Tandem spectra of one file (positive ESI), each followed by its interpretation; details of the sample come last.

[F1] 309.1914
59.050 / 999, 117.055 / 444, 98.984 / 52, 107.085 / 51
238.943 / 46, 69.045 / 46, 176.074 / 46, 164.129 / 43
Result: Fragment formulas: 117.055 C5H9O3+, 107.085 C8H11+, 59.050 C3H7O+. Ion C14H29O7+, likely [M+H]+ of C14H28O7; structure open. Elutes at 617 s.

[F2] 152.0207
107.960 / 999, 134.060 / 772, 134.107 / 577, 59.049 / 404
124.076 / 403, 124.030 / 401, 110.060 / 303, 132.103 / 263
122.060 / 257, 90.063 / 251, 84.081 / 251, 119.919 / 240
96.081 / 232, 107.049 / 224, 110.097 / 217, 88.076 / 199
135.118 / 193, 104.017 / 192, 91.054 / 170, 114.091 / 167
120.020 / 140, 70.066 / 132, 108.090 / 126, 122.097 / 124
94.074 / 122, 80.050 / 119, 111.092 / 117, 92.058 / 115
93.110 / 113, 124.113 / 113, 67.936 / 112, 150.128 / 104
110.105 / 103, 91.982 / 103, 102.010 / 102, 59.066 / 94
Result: Mass differences fit CH4S to 104.017. Elutes at 608 s.

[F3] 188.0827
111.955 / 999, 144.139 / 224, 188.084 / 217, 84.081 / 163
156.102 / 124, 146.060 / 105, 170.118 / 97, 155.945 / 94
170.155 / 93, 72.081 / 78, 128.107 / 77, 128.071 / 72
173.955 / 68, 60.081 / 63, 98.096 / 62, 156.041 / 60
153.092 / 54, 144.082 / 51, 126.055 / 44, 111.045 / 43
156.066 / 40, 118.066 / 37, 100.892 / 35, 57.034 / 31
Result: Low-mass fragments fit 128.107 C7H14NO+, 98.096 C6H12N+, 84.081 C5H10N+, 72.081 C4H10N+, 60.081 C3H10N+. Elutes at 611 s.

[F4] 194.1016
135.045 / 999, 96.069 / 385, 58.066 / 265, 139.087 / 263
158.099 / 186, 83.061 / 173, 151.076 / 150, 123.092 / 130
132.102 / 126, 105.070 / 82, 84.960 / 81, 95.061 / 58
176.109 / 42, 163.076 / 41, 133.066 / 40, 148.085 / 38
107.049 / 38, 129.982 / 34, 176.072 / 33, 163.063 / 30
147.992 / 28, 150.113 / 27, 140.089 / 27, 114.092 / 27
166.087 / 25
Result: Low-mass fragments fit 132.102 C6H14NO2+, 105.070 C8H9+, 95.061 C5H7N2+, 83.061 C4H7N2+, 58.066 C3H8N+. Elutes at 611 s.

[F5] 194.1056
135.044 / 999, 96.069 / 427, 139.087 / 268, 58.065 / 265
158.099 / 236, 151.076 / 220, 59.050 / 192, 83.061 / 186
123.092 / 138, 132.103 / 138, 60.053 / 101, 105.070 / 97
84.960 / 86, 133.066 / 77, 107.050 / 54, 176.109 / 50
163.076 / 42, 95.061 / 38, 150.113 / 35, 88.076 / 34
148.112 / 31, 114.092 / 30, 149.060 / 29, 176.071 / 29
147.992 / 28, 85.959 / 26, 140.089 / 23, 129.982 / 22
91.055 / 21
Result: Low-mass fragments fit 151.076 C9H11O2+, 139.087 C7H11N2O+, 83.061 C4H7N2+, 59.050 C3H7O+, 58.065 C3H8N+. Elutes at 619 s.

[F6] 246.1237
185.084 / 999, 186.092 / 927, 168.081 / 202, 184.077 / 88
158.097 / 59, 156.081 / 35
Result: Ranked ion formulas (unconfirmed): C13H16N3O2+, score 0.72. If right, neutral C13H15N3O2, [M+H]+. Assuming C13H16N3O2+: fragments: 186.092 C12H12NO+, 184.077 C12H10NO+, 168.081 C12H10N+. Elutes at 616 s.

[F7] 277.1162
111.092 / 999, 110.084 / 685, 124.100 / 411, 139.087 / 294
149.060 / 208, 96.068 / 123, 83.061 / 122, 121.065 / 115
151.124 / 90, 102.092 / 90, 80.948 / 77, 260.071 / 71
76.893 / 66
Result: Low-mass fragments fit 151.124 C9H15N2+, 139.087 C7H11N2O+, 121.065 C8H9O+, 111.092 C6H11N2+, 83.061 C4H7N2+. Elutes at 623 s.

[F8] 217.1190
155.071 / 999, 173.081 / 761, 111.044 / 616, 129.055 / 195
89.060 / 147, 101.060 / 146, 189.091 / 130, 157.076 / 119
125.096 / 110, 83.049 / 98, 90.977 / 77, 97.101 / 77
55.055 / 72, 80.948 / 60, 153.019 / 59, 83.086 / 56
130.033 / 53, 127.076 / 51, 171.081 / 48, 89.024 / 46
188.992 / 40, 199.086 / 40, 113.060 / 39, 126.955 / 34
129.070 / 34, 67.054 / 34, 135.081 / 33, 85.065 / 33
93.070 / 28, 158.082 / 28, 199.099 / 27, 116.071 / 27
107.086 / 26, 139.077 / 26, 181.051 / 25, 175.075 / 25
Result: Low-mass fragments fit 173.081 C8H13O4+, 155.071 C8H11O3+, 129.055 C6H9O3+, 111.044 C6H7O2+, 89.060 C4H9O2+. Elutes at 624 s.

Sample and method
Acquired on: Q Exactive
Preparation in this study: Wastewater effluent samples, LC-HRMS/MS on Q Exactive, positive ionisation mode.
Material: wastewater effluent
Method: positive mode LC-MS/MS Q Exactive
Project: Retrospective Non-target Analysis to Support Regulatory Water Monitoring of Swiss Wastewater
